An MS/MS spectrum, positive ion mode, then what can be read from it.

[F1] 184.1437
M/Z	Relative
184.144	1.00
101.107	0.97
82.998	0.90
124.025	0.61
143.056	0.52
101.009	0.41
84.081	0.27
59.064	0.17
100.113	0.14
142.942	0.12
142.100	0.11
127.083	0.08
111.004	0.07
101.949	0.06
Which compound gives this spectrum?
Ion formula probably C9H18N3O+. Another ion of the same compound would help confirm this. Eluted at 17.9 min.

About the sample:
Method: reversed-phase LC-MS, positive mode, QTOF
Run type: pooled QC
Data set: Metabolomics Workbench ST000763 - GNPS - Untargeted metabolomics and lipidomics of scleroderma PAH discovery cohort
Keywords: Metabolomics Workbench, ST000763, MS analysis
